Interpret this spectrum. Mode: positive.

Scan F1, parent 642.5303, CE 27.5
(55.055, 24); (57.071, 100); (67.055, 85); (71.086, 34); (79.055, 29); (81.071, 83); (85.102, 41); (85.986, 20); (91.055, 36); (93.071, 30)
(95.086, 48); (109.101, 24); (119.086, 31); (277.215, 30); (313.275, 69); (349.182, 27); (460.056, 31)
Ion formula probably C37H72NO7+. Estimated probability 0.67.
Possible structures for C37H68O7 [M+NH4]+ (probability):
- Annomontacin, CCCCCCCCCCCCC(O)C1CCC(C(O)CCCCCCC(O)CCCCCC(O)CC2=CC(C)OC2=O)O1 (0.11)
- xylomaticin, CCCCCCCCCCCCCCC(O)C1CCC(C(O)CCCCC(O)CCCCCC(O)CC2=CC(C)OC2=O)O1 (0.05)
- Squamoxinone, CCCCCCCCCCCCC(O)C1CCC(C(O)CCCCCC(O)CCCCCCC2CC(CC(C)=O)C(=O)O2)O1 (0.05)
- Rollinecin a, CCCCCCCCCCCCC(O)C1CCC(C(O)CCC(O)CCCCCCCCCC(O)CC2=CC(C)OC2=O)O1 (0.05)
- annoglacin B, CCCCCCCCCCCCC(O)C1CCC(C(O)CCCCC(O)CCCCCCCC(O)CC2=CC(C)OC2=O)O1 (0.04)
- other (0.70)
Assigned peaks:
- 55.055: C4H7+
- 57.071: C4H9+
- 67.055: C5H7+
- 71.086: C5H11+
- 79.055: C6H7+
- 81.071: C6H9+
- 85.102: C6H13+
- 91.055: C7H7+
- 93.071: C7H9+
- 95.086: C7H11+
- 109.101: C8H13+
- 119.086: C9H11+
- 313.275: C19H37O3+

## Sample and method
Study organism: Physcomitrium patens
Instrument: Q Exactive
Title: Reference metabolome of Physcomitrium patens, several tissues, redundant spectra removed
